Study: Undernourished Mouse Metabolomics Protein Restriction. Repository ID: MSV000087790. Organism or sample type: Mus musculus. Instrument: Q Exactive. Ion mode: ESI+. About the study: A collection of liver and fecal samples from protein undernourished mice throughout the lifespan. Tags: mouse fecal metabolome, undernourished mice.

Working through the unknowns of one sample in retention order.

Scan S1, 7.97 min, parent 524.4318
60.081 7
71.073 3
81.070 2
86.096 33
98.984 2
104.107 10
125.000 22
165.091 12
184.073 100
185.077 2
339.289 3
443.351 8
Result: Fragments with one fitting formula: 104.107 C5H14NO+, 86.096 C5H12N+, 60.081 C3H10N+.

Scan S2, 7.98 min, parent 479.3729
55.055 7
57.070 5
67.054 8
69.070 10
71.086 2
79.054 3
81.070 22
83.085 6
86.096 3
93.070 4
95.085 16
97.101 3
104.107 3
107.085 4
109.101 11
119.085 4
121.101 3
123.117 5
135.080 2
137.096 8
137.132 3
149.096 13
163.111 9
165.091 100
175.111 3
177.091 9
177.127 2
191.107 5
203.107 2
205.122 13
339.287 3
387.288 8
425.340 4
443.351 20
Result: [M+H]+ of C29H50O5; a weak lead is Cc1c(C)c2c(c(C)c1O)CCC(C)(CCCC(C)CCCC(C)(O)CCC(O)C(C)(C)O)O2 or something close to it. Likely class: Prenol lipids. Confidence 0.51.
Candidates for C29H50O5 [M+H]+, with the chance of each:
0.12 Cc1c(C)c2c(c(C)c1O)CCC(C)(CCCC(C)CCCC(C)(O)CCC(O)C(C)(C)O)O2
0.06 CCC(O)C(O)CCC(C)(O)CCCC(C)CCCC1(C)CCc2c(C)c(O)c(C)c(C)c2O1
0.04 Cc1c(C)c2c(c(C)c1O)CCC(C)(CCCC(CO)CCCC(CO)CCCC(C)CO)O2
0.78 not listed
Assigned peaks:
55.055 C4H7+
57.070 C4H9+
67.054 C5H7+
69.070 C5H9+
81.070 C6H9+
83.085 C6H11+
95.085 C7H11+
107.085 C8H11+
109.101 C8H13+
119.085 C9H11+
123.117 C9H15+
137.096 C9H13O+
149.096 C10H13O+
163.111 C11H15O+
165.091 C10H13O2+
177.091 C11H13O2+
191.107 C12H15O2+
205.122 C13H17O2+
425.340 C29H45O2+ (loss of 3 H2O)
443.351 C29H47O3+ (loss of 2 H2O)

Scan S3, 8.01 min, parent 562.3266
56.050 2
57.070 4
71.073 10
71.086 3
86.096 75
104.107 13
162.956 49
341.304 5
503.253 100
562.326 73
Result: Likely the lipid LPC 18:0 (C26H54NO7P, [M+K]+). Confidence 0.78.
Assigned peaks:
86.096 C5H12N+
104.107 C5H14NO+
162.956 C2H5KO4P+
341.304 C21H41O3+
503.253 C23H45KO7P+ (loss of C3H9N)
562.326 C26H54KNO7P+ (precursor)

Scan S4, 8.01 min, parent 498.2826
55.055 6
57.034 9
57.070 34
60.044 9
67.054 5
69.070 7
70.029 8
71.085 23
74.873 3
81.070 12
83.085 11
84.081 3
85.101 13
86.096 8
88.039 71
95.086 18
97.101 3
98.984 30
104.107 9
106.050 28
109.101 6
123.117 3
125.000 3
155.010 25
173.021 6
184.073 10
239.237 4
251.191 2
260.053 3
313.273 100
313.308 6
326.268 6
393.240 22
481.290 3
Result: A weak lead: LPS 16:0, C22H44NO9P, [M+H]+. Confidence 0.61.
Assigned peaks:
55.055 C4H7+
57.034 C3H5O+
57.070 C4H9+
60.044 C2H6NO+
67.054 C5H7+
69.070 C5H9+
70.029 C3H4NO+
71.085 C5H11+
81.070 C6H9+
83.085 C6H11+
85.101 C6H13+
86.096 C5H12N+
88.039 C3H6NO2+
95.086 C7H11+
98.984 H4O4P+
104.107 C5H14NO+
106.050 C3H8NO3+
109.101 C8H13+
155.010 C3H8O5P+
173.021 C3H10O6P+
184.073 C5H15NO4P+
313.273 C19H37O3+
326.268 C19H36NO3+
393.240 C19H38O6P+

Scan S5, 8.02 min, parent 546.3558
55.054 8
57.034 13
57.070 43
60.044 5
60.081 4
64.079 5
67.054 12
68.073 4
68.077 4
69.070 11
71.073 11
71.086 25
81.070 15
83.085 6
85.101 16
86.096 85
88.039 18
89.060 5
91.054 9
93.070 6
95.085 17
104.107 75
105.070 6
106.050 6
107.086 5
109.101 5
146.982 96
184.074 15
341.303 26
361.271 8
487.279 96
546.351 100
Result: Fragments with one fitting formula: 109.101 C8H13+, 106.050 C3H8NO3+, 105.070 C8H9+, 104.107 C5H14NO+, 95.085 C7H11+, 93.070 C7H9+, 91.054 C7H7+, 89.060 C4H9O2+, 88.039 C3H6NO2+, 86.096 C5H12N+, 85.101 C6H13+, 83.085 C6H11+, 81.070 C6H9+, 71.086 C5H11+, 69.070 C5H9+, 67.054 C5H7+, 60.044 C2H6NO+, 57.070 C4H9+, 57.034 C3H5O+, 55.054 C4H7+.

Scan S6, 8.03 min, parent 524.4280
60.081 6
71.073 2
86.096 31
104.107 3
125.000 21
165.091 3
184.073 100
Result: Fragments with one fitting formula: 86.096 C5H12N+, 60.081 C3H10N+. Ranked ion formulas (unconfirmed): C29H59NNaO5+ 0.12.

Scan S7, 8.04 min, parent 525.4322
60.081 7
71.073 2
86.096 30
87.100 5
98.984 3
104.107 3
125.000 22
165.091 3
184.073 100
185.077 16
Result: Fragments with one fitting formula: 86.096 C5H12N+, 60.081 C3H10N+.

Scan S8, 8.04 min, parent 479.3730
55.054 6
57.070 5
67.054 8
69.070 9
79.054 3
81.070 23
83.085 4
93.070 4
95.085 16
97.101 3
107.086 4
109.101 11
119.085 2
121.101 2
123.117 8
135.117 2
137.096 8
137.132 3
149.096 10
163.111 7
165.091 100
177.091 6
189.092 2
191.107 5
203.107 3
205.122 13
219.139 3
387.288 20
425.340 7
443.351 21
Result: [M+H]+ of C29H50O5; a weak lead is Cc1c(C)c2c(c(C)c1O)CCC(C)(CCCC(C)CCCC(C)(O)CCC(O)C(C)(C)O)O2 or something close to it. Likely class: Prenol lipids. Confidence 0.51.
Candidates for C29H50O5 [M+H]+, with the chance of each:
0.12 Cc1c(C)c2c(c(C)c1O)CCC(C)(CCCC(C)CCCC(C)(O)CCC(O)C(C)(C)O)O2
0.06 CCC(O)C(O)CCC(C)(O)CCCC(C)CCCC1(C)CCc2c(C)c(O)c(C)c(C)c2O1
0.04 Cc1c(C)c2c(c(C)c1O)CCC(C)(CCCC(CO)CCCC(CO)CCCC(C)CO)O2
0.78 not listed
Assigned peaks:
55.054 C4H7+
57.070 C4H9+
67.054 C5H7+
69.070 C5H9+
81.070 C6H9+
83.085 C6H11+
95.085 C7H11+
109.101 C8H13+
123.117 C9H15+
137.096 C9H13O+
149.096 C10H13O+
163.111 C11H15O+
165.091 C10H13O2+
177.091 C11H13O2+
191.107 C12H15O2+
205.122 C13H17O2+
425.340 C29H45O2+ (loss of 3 H2O)
443.351 C29H47O3+ (loss of 2 H2O)

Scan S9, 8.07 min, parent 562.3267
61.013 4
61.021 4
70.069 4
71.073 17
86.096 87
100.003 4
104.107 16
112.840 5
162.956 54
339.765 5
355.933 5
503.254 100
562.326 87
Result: Likely the lipid LPC 18:0 (C26H54NO7P, [M+K]+). Confidence 0.78.
Assigned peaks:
86.096 C5H12N+
100.003 C3H2NO3+
104.107 C5H14NO+
162.956 C2H5KO4P+
503.254 C23H45KO7P+ (loss of C3H9N)
562.326 C26H54KNO7P+ (precursor)

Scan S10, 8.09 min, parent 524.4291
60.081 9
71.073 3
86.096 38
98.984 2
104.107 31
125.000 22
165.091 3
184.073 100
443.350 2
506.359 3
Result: Fragments with one fitting formula: 104.107 C5H14NO+, 86.096 C5H12N+, 60.081 C3H10N+.

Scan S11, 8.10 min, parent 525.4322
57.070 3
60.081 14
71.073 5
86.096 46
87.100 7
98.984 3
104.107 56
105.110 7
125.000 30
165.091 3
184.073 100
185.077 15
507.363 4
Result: Fragments with one fitting formula: 104.107 C5H14NO+, 86.096 C5H12N+, 60.081 C3H10N+.

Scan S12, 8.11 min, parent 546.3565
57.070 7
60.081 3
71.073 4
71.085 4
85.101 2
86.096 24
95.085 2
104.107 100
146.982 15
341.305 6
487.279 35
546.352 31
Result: Tentative composition C28H53NO7P+. This scan alone may not settle the call. Confidence 0.63.
Assigned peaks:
57.070 C4H9+
86.096 C5H12N+
104.107 C5H14NO+
341.305 C21H41O3+
546.352 C28H53NO7P+ (precursor)

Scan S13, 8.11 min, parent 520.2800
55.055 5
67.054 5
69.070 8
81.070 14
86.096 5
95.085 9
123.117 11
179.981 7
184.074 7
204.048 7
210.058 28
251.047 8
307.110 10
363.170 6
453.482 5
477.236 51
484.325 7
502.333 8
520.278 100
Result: Fragments with one fitting formula: 123.117 C9H15+, 95.085 C7H11+, 86.096 C5H12N+, 81.070 C6H9+, 69.070 C5H9+, 67.054 C5H7+, 55.055 C4H7+. Ranked ion formulas (unconfirmed): C26H44NNaO6P+ 0.09.

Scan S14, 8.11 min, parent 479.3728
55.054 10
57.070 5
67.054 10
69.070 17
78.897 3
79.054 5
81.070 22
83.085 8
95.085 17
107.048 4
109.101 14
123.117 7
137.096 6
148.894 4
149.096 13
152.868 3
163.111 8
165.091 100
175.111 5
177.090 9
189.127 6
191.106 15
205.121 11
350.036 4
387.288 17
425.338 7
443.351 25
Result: [M+H]+ of C29H50O5; a weak lead is Cc1c(C)c2c(c(C)c1O)CCC(C)(CCCC(C)CCCC(C)(O)CCC(O)C(C)(C)O)O2 or something close to it. Likely class: Prenol lipids. Confidence 0.51.
Candidates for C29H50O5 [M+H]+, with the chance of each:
0.12 Cc1c(C)c2c(c(C)c1O)CCC(C)(CCCC(C)CCCC(C)(O)CCC(O)C(C)(C)O)O2
0.06 CCC(O)C(O)CCC(C)(O)CCCC(C)CCCC1(C)CCc2c(C)c(O)c(C)c(C)c2O1
0.04 Cc1c(C)c2c(c(C)c1O)CCC(C)(CCCC(CO)CCCC(CO)CCCC(C)CO)O2
0.78 not listed
Assigned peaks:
55.054 C4H7+
57.070 C4H9+
67.054 C5H7+
69.070 C5H9+
79.054 C6H7+
81.070 C6H9+
83.085 C6H11+
95.085 C7H11+
109.101 C8H13+
123.117 C9H15+
137.096 C9H13O+
149.096 C10H13O+
163.111 C11H15O+
165.091 C10H13O2+
175.111 C12H15O+
177.090 C11H13O2+
189.127 C13H17O+
191.106 C12H15O2+
205.121 C13H17O2+
443.351 C29H47O3+ (loss of 2 H2O)

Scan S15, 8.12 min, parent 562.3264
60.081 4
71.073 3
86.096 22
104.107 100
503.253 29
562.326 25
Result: A weak lead: LPC 18:0, C26H54NO7P, [M+K]+. Confidence 0.56.
Assigned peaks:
86.096 C5H12N+
104.107 C5H14NO+
503.253 C23H45KO7P+ (loss of C3H9N)
562.326 C26H54KNO7P+ (precursor)
